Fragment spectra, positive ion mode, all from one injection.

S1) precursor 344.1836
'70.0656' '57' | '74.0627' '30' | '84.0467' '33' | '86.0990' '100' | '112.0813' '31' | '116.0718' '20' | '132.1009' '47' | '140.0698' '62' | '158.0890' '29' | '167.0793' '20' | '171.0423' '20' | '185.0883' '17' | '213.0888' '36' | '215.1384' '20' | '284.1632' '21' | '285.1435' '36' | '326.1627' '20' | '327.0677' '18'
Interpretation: Mass differences fit C2H4O2 to 284.1632. Low-mass fragments fit 116.0718 C5H10NO2+, 70.0656 C4H8N+. Commonly read as 70.0656 (proline immonium), though other structures fit. RT 6.3 min.

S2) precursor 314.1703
'69.0682' '6' | '84.0462' '26' | '86.0969' '100' "C5H12N+" | '91.0562' '7' | '129.0643' '6' | '132.1002' '40' | '132.1057' '12' | '146.0664' '9' | '153.0654' '7' "C7H9N2O2+ loss of C7H15NO3" | '155.0810' '51' "C7H11N2O2+ loss of C7H13NO3" | '157.1317' '14' | '183.0746' '12' | '185.1311' '10' | '197.1313' '10' | '211.0942' '8' | '268.1654' '6' "C13H22N3O3+ loss of CH2O2" | '270.1288' '12' | '296.1304' '18'
Interpretation: C14H24N3O5+; most likely C14H23N3O5 as [M+H]+. No structure assigned. Estimated probability 0.86. RT 6.1 min.

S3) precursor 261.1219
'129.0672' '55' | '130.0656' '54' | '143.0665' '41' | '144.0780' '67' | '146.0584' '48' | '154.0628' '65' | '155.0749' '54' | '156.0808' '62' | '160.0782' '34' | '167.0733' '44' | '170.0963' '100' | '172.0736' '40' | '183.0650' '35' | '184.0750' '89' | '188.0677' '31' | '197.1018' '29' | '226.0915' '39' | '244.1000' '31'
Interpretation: Formula candidates: C14H17N2O3+ 0.57. The first would be C14H16N2O3 as [M+H]+. Under C14H17N2O3+: main product ions: 184.0750 C12H10NO+, 170.0963 C12H12N+, 156.0808 C11H10N+, 130.0656 C9H8N+. RT 6.1 min.

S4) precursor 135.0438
'50.0194' '31' | '51.0254' '34' | '60.9864' '8' | '65.0394' '10' "C5H5+ loss of C3H2O2" | '77.0382' '100' "C6H5+ loss of C2H2O2" | '79.0547' '9' "C6H7+ loss of C2O2" | '91.0560' '12'
Interpretation: C8H7O2+; most likely C8H6O2 as [M+H]+. No structure assigned. Estimated probability 0.80. RT 6.4 min.

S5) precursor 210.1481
'53.0442' '5' | '65.0397' '6' "C5H5+ loss of C7H15NO2" | '77.0402' '7' | '78.0332' '8' "C5H4N+ loss of C7H16O2" | '94.0658' '11' "C6H8N+ loss of C6H12O2" | '118.0605' '11' | '122.0600' '100' "C7H8NO+ loss of C5H12O" | '146.0662' '6' | '164.0706' '9' | '165.0677' '5' | '192.0974' '10' | '192.1370' '52'
Interpretation: Tentative composition C12H20NO2+. This spectrum alone may not be enough to confirm it. Estimated probability 0.51. RT 6.2 min.

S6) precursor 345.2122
'55.0569' '23' | '72.0829' '100' | '86.0971' '20' "C5H12N+" | '110.0243' '15' "C5H4NO2+" | '113.1074' '14' "C6H13N2+" | '141.1029' '44' "C7H13N2O+" | '166.0867' '54' "C9H12NO2+ loss of C6H17N3O3" | '169.0959' '40' | '187.1084' '33' "C8H15N2O3+ loss of C7H14N2O2" | '197.0905' '36' | '200.1380' '19' | '212.0902' '53' "C8H12N4O3+•" | '214.1202' '68' | '228.1345' '15' "C10H18N3O3+ loss of C5H11NO2" | '229.1166' '38' | '246.1433' '49' "C10H20N3O4+ loss of C5H9NO" | '282.1780' '23' | '345.2108' '27' "C15H29N4O5+ precursor"
Interpretation: The ion is C15H29N4O5+. Estimated probability 1.00. RT 6.3 min.

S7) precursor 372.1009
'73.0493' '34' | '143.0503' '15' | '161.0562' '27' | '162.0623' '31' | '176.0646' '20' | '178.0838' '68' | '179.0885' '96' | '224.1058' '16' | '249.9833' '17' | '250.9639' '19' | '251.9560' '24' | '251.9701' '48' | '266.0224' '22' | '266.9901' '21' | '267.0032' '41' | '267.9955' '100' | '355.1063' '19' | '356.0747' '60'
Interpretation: Unknown. RT 6.3 min.

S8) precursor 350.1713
'70.0671' '56' | '116.0713' '77' "C5H10NO2+" | '120.0801' '54' "C8H10N+" | '134.0944' '17' | '144.0757' '40' | '146.0934' '18' "C5H12N3O2+" | '162.1010' '28' | '173.1233' '34' | '173.1338' '29' "C13H17+ loss of C4H7N3O5" | '190.1006' '45' | '207.1128' '100' "C11H15N2O2+ loss of C6H9NO3" | '218.0406' '22' | '230.0764' '22' "C8H12N3O5+ loss of C9H12" | '263.1347' '36' | '286.0955' '25' "C15H14N2O4+•" | '286.1767' '25' | '332.1558' '27' | '350.1722' '31' "C17H24N3O5+ precursor"
Interpretation: C17H24N3O5+; most likely C17H23N3O5 as [M+H]+. No structure assigned. Class: Carboxylic acids and derivatives. Estimated probability 0.80. RT 6.3 min.
Possible structures for C17H23N3O5 [M+H]+ (probability): Ser-Phe-Pro, NC(CO)C(=O)NC(Cc1ccccc1)C(=O)N1CCCC1C(=O)O, p=0.38; Phe-Ser-Pro, NC(Cc1ccccc1)C(=O)NC(CO)C(=O)N1CCCC1C(=O)O, p=0.13; Ala-Tyr-Pro, CC(N)C(=O)NC(Cc1ccc(O)cc1)C(=O)N1CCCC1C(=O)O, p=0.07; Tyr-Ala-Pro, CC(NC(=O)C(N)Cc1ccc(O)cc1)C(=O)N1CCCC1C(=O)O, p=0.06; not listed, p=0.36

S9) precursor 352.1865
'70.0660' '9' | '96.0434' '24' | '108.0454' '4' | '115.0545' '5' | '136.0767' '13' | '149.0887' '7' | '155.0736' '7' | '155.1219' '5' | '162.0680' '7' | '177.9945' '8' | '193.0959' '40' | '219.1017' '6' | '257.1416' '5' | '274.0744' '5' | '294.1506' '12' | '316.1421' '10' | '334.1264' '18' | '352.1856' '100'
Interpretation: Low-mass fragments fit 136.0767 C8H10NO+, 115.0545 C9H7+, 108.0454 C6H6NO+, 70.0660 C4H8N+. Commonly read as 136.0767 (tyrosine immonium), 70.0660 (proline immonium), though other structures fit. RT 6.4 min.

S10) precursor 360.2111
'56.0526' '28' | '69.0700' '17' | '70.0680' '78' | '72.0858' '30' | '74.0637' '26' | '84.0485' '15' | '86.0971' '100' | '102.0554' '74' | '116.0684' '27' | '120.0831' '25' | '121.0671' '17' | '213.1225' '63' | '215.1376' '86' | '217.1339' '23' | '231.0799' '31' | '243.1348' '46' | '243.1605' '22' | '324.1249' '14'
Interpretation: Tentative composition C16H30N3O6+. RT 6.4 min.

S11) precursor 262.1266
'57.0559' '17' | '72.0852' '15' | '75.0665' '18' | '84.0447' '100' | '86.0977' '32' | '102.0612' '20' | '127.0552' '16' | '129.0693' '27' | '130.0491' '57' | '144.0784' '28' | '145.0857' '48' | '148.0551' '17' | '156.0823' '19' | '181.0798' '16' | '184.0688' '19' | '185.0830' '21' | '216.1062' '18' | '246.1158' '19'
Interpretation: C14H17N2O3+; most likely C14H16N2O3 as [M+H]+. No structure assigned. The selected precursor is its M+1 isotope peak. Estimated probability 0.88. RT 6.2 min.

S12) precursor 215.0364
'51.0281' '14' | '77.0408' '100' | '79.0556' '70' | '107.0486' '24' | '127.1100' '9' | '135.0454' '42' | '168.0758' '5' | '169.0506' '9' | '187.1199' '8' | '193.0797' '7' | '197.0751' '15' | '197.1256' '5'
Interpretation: Tentative composition C9H11O4S+. This spectrum alone may not be enough to confirm it. RT 6.3 min.

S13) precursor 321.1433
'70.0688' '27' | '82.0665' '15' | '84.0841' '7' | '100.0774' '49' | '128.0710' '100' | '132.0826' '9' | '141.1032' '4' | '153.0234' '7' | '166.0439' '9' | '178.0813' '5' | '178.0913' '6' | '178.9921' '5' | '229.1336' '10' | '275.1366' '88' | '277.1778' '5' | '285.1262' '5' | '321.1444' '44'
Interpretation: Tentative composition C16H21N2O5+. A better scan would help confirm this. RT 6.3 min.

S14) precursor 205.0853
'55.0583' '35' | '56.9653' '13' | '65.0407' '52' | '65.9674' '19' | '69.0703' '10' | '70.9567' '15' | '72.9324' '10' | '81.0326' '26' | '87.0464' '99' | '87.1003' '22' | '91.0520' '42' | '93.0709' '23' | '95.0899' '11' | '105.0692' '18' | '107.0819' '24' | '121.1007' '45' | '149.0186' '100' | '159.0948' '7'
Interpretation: Tentative composition C12H13O3+. Much of the strong signal is not assigned to this ion. RT 6.3 min.

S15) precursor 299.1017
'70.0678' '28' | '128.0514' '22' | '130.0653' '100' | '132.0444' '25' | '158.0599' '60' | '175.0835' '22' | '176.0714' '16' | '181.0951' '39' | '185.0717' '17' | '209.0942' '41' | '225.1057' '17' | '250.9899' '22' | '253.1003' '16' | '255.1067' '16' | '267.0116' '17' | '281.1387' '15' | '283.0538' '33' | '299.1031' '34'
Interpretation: The ion is C16H15N2O4+. A better scan would help confirm this. RT 6.2 min.

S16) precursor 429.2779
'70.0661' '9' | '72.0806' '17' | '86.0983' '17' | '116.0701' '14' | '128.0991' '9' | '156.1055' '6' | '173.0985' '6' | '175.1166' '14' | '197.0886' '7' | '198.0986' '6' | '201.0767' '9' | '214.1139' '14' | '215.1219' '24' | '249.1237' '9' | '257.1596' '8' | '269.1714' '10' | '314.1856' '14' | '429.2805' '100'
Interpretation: Low-mass fragments fit 116.0701 C5H10NO2+, 72.0806 C4H10N+, 70.0661 C4H8N+. Commonly read as 70.0661 (proline immonium), though other structures fit. RT 6.3 min.

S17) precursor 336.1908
'69.0720' '9' | '86.0975' '56' "C5H12N+" | '103.0539' '9' "C8H7+" | '120.0813' '100' "C8H10N+" | '177.0508' '6' | '205.0675' '7' | '223.1055' '37' | '233.1681' '32' | '261.1625' '10' | '318.1768' '7'
Interpretation: [M+H]+ of C17H25N3O4; a weak lead is Leu-Phe-Gly, CC(C)CC(N)C(=O)NC(Cc1ccccc1)C(=O)NCC(=O)O or something close to it. A better scan would help confirm this. Estimated probability 0.52. RT 6.1 min.
Possible structures for C17H25N3O4 [M+H]+ (probability): Leu-Phe-Gly, CC(C)CC(N)C(=O)NC(Cc1ccccc1)C(=O)NCC(=O)O, p=0.34; Ile-Phe-Gly, CCC(C)C(N)C(=O)NC(Cc1ccccc1)C(=O)NCC(=O)O, p=0.06; not listed, p=0.60

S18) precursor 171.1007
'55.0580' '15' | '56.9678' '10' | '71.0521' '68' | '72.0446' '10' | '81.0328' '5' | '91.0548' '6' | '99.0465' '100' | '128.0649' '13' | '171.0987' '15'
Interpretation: The ion is C9H15O3+. A better scan would help confirm this. Much of the strong signal is not assigned to this ion. RT 6.2 min.

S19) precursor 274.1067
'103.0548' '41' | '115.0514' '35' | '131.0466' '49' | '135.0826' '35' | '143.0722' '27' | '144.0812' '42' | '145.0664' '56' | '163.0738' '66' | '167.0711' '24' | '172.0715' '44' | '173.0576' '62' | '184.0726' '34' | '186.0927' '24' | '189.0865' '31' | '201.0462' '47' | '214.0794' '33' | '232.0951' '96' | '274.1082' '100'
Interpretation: Mass differences fit C5H7NO3 to 145.0664. Low-mass fragments fit 144.0812 C10H10N+, 103.0548 C8H7+. RT 6.3 min.

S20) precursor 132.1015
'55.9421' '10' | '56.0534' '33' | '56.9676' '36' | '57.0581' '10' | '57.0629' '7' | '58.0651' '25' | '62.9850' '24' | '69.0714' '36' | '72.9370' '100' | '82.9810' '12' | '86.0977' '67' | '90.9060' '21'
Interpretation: The ion is C6H14NO2+. Much of the strong signal is not assigned to this ion. RT 6.2 min.

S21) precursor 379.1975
'72.0822' '41' | '120.0810' '100' "C8H10N+" | '129.1014' '26' "C6H13N2O+" | '157.0990' '12' | '175.1007' '11' | '177.0429' '8' | '177.0940' '12' | '177.1069' '12' | '205.0979' '45' "C11H13N2O2+ loss of C7H14N2O3" | '214.1162' '9' | '220.1106' '9' | '223.0896' '9' | '245.0971' '10' | '260.0759' '10' | '276.1670' '13' | '343.1755' '9' "C18H23N4O3+ loss of 2 H2O" | '361.1714' '12' | '361.1951' '10'
Interpretation: Tentative composition C18H27N4O5+. Estimated probability 0.57. RT 6.4 min.

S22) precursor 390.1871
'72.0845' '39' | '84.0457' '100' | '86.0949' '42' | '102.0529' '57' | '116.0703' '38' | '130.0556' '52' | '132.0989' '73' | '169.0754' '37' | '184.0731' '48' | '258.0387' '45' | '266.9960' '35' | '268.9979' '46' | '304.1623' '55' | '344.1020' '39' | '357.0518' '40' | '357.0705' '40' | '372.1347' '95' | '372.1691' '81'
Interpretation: Low-mass fragments fit 116.0703 C5H10NO2+. RT 6.2 min.

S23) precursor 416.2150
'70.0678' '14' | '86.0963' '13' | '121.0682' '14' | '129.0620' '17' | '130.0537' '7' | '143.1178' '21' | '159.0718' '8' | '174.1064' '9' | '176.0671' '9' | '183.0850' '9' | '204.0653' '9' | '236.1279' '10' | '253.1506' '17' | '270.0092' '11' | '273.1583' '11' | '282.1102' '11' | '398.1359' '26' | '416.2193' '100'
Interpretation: Tentative composition C20H31N3NaO5+. Another ion of the same compound would help confirm this. RT 6.1 min.

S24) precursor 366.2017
'72.0853' '8' | '86.0972' '60' "C5H12N+" | '91.0595' '14' | '120.0759' '16' "C3H10N3O2+" | '123.0428' '11' "C5H5N3O+•" | '136.0784' '32' | '157.1330' '100' "C8H17N2O+" | '165.0560' '16' | '182.0776' '23' "C4H12N3O5+ loss of C14H16" | '182.0869' '28' | '185.1263' '49' | '205.0795' '18' | '253.1000' '8' | '305.1495' '13' "C16H21N2O4+ loss of C2H7NO" | '320.0800' '13' | '348.1610' '14' | '348.1848' '14' | '366.2056' '17' "C18H28N3O5+ precursor"
Interpretation: C18H28N3O5+; most likely C18H27N3O5 as [M+H]+. No structure assigned. Class: Polypeptides. A better scan would help confirm this. Estimated probability 0.91. RT 6.2 min.
Possible structures for C18H27N3O5 [M+H]+ (probability): Ile-Ala-Tyr, CCC(C)C(N)C(=O)NC(C)C(=O)NC(Cc1ccc(O)cc1)C(=O)O, p=0.30; Leu-Ala-Tyr, CC(C)CC(N)C(=O)NC(C)C(=O)NC(Cc1ccc(O)cc1)C(=O)O, p=0.16; Ala-Leu-Tyr, CC(C)CC(NC(=O)C(C)N)C(=O)NC(Cc1ccc(O)cc1)C(=O)O, p=0.13; Ala-Ile-Tyr, CCC(C)C(NC(=O)C(C)N)C(=O)NC(Cc1ccc(O)cc1)C(=O)O, p=0.07; not listed, p=0.34

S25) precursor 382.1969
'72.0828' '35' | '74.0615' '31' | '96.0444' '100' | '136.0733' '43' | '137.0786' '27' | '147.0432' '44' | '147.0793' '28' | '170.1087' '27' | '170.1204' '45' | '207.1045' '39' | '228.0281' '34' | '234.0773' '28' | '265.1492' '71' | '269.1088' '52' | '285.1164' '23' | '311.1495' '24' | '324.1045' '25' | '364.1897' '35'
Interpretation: Mass differences fit H2O to 364.1897. RT 6.4 min.

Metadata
Source given for the study: vinegar
Mass spectrometer: Agilent 5977B,  TripleTOF5600
Material: commercial vinegar
Project: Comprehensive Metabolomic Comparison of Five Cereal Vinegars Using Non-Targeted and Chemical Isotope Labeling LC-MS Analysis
Tags: GC-MS, LC-MS
MassIVE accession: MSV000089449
